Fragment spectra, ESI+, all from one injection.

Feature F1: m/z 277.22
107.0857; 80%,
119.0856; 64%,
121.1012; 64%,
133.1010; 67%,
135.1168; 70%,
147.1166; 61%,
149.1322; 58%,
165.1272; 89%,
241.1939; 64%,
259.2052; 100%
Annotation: No annotation. tR 4.7 min.

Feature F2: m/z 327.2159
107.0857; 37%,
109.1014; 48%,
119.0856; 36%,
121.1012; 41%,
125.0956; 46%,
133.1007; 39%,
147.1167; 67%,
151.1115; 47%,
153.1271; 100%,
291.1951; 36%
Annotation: Fragments with one fitting formula: 153.1271 C10H17O+, 151.1115 C10H15O+, 147.1167 C11H15+, 133.1007 C10H13+, 121.1012 C9H13+, 119.0856 C9H11+, 109.1014 C8H13+, 107.0857 C8H11+. tR 4.7 min.

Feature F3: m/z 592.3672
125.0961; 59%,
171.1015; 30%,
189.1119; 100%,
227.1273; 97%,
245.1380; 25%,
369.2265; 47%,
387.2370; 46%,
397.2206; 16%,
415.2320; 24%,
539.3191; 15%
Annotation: Fragments with one fitting formula: 171.1015 C9H15O3+, 125.0961 C8H13O+. tR 4.7 min.

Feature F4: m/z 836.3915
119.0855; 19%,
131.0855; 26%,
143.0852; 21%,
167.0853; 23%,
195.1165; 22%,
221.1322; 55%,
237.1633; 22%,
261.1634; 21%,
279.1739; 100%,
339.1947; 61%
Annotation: Fragments with one fitting formula: 143.0852 C11H11+, 131.0855 C10H11+, 119.0855 C9H11+. tR 4.7 min.

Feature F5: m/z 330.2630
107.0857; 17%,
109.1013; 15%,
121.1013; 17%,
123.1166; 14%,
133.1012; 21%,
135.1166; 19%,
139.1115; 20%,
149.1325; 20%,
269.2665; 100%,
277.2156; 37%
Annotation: Fragments with one fitting formula: 139.1115 C9H15O+, 123.1166 C9H15+, 121.1013 C9H13+, 109.1013 C8H13+, 107.0857 C8H11+. tR 4.7 min.

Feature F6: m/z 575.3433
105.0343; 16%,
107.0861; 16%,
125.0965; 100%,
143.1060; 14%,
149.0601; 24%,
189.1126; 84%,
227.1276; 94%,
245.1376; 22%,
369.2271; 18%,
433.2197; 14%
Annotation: Fragments with one fitting formula: 125.0965 C8H13O+, 107.0861 C8H11+. tR 4.8 min.

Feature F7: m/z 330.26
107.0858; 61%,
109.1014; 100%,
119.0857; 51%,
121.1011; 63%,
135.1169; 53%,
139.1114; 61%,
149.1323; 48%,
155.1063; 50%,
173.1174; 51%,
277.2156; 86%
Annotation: Fragments with one fitting formula: 121.1011 C9H13+, 119.0857 C9H11+, 109.1014 C8H13+, 107.0858 C8H11+. tR 4.8 min.

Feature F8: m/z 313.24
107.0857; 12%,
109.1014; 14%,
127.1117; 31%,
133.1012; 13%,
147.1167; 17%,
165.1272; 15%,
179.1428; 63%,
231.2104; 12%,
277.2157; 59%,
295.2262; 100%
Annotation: Fragments with one fitting formula: 109.1014 C8H13+, 107.0857 C8H11+. tR 4.8 min.

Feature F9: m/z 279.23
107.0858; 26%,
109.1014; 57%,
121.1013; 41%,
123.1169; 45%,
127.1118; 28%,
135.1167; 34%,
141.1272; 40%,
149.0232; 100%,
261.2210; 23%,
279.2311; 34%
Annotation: Fragments with one fitting formula: 141.1272 C9H17O+, 135.1167 C10H15+, 127.1118 C8H15O+, 123.1169 C9H15+, 121.1013 C9H13+. tR 4.8 min.

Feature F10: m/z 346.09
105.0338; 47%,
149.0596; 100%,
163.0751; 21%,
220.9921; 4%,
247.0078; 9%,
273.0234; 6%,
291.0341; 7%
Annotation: No confident match or formula. tR 4.9 min.

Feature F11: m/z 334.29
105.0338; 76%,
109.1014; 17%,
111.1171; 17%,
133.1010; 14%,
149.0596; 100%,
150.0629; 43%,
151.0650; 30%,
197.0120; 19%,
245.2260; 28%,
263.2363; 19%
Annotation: Fragments with one fitting formula: 133.1010 C10H13+, 111.1171 C8H15+, 109.1014 C8H13+. tR 4.9 min.

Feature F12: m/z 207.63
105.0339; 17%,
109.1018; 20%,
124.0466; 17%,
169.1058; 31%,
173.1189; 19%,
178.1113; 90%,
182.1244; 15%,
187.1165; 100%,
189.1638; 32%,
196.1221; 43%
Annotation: No confident match or formula. tR 5.0 min.

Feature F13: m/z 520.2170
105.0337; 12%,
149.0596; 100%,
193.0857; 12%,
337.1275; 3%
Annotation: No annotation. tR 5.0 min.

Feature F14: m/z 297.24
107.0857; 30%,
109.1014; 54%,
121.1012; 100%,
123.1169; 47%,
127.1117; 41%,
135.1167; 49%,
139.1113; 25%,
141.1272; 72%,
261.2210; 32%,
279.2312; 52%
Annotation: No annotation. tR 5.0 min.

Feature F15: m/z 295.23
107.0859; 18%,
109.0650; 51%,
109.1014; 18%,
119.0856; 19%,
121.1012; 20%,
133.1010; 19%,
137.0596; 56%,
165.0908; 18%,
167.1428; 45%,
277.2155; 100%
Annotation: No confident match or formula. tR 5.0 min.

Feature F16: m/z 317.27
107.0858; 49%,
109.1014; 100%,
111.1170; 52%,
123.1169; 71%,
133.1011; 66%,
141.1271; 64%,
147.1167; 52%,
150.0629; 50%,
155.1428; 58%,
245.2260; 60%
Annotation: Fragments with one fitting formula: 155.1428 C10H19O+, 141.1271 C9H17O+, 111.1170 C8H15+, 109.1014 C8H13+, 107.0858 C8H11+. tR 5.0 min.

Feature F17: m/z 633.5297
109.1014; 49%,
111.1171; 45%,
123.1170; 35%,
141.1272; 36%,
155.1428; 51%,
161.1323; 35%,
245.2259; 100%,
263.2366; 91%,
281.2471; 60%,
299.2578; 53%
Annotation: Fragments with one fitting formula: 161.1323 C12H17+, 155.1428 C10H19O+, 141.1272 C9H17O+, 123.1170 C9H15+, 111.1171 C8H15+, 109.1014 C8H13+. tR 5.1 min.

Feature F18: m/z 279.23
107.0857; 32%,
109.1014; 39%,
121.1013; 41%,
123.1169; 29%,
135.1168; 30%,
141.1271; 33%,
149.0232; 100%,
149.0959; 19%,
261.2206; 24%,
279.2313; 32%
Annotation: Fragments with one fitting formula: 149.0959 C10H13O+, 141.1271 C9H17O+, 135.1168 C10H15+, 123.1169 C9H15+, 121.1013 C9H13+. tR 5.1 min.

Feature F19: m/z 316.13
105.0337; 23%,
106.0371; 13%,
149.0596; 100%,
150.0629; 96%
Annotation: No annotation. tR 5.2 min.

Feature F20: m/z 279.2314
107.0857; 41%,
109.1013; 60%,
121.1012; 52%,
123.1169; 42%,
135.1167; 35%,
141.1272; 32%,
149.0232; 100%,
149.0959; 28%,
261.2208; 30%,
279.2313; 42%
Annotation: Fragments with one fitting formula: 149.0959 C10H13O+, 141.1272 C9H17O+, 135.1167 C10H15+, 123.1169 C9H15+, 121.1012 C9H13+, 109.1013 C8H13+, 107.0857 C8H11+. tR 5.2 min.

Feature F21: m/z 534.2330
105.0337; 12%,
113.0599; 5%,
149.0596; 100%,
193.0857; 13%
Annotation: No annotation. tR 5.2 min.

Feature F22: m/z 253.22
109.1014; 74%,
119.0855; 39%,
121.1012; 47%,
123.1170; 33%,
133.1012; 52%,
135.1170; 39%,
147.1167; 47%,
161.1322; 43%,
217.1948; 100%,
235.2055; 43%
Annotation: No annotation. tR 5.2 min.

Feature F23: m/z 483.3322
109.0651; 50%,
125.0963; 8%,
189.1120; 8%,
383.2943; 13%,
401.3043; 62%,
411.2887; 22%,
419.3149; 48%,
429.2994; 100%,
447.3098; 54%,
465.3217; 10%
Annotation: Fragments with one fitting formula: 125.0963 C8H13O+, 109.0651 C7H9O+. tR 5.3 min.

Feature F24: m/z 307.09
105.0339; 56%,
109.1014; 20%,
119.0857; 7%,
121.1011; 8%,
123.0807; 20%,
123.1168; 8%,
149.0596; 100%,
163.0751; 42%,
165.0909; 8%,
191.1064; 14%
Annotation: Fragments with one fitting formula: 123.0807 C8H11O+. tR 5.3 min.

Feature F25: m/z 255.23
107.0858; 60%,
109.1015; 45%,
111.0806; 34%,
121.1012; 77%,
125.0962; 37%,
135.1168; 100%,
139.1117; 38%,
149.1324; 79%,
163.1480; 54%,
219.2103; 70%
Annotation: Fragments with one fitting formula: 139.1117 C9H15O+. tR 5.3 min.

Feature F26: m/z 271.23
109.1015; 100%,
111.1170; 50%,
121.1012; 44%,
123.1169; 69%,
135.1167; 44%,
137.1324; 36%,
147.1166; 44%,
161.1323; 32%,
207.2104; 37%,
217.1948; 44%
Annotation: Unknown. tR 5.3 min.

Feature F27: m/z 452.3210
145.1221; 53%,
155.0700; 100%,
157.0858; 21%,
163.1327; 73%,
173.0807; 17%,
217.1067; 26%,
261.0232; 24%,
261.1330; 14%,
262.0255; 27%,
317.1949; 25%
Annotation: Fragments with one fitting formula: 163.1327 C8H19O3+, 157.0858 C8H13O3+, 155.0700 C8H11O3+, 145.1221 C8H17O2+. tR 5.4 min.

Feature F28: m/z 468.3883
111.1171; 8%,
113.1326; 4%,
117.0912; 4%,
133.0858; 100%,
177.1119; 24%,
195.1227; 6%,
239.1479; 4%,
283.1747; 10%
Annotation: Fragments with one fitting formula: 133.0858 C6H13O3+, 111.1171 C8H15+. tR 5.7 min.

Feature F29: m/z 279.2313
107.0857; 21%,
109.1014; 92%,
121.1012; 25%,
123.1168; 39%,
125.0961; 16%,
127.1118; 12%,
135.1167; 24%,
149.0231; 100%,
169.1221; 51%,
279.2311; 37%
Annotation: Fragments with one fitting formula: 169.1221 C10H17O2+, 135.1167 C10H15+, 127.1118 C8H15O+, 125.0961 C8H13O+, 123.1168 C9H15+, 121.1012 C9H13+, 109.1014 C8H13+, 107.0857 C8H11+. tR 5.7 min.

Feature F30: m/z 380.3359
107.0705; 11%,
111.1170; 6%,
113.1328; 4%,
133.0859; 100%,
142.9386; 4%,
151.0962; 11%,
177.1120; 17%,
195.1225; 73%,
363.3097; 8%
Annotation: Fragments with one fitting formula: 133.0859 C6H13O3+, 111.1170 C8H15+, 107.0705 C4H11O3+. tR 5.7 min.

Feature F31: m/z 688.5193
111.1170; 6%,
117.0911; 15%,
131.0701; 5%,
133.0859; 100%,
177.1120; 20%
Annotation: Fragments with one fitting formula: 133.0859 C6H13O3+, 131.0701 C6H11O3+, 117.0911 C6H13O2+, 111.1170 C8H15+. tR 5.7 min.

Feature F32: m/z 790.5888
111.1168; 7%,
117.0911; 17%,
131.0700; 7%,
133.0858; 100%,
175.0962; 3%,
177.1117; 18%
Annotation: Fragments with one fitting formula: 133.0858 C6H13O3+, 131.0700 C6H11O3+, 117.0911 C6H13O2+, 111.1168 C8H15+. tR 5.8 min.

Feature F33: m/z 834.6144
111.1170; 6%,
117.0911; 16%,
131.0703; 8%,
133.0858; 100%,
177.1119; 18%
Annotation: Fragments with one fitting formula: 133.0858 C6H13O3+, 131.0703 C6H11O3+, 117.0911 C6H13O2+, 111.1170 C8H15+. tR 5.8 min.

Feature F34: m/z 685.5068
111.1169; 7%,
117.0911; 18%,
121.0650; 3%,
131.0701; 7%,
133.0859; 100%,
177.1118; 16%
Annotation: Fragments with one fitting formula: 133.0859 C6H13O3+, 131.0701 C6H11O3+, 117.0911 C6H13O2+, 111.1169 C8H15+. tR 5.9 min.

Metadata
The study covers: Homo sapiens, Felis catus
Instrument: qExactive
Extract: 70% methanol swab extract
Method: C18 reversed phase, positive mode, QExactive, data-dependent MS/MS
Project: Fermentation Festival Samples GNPS
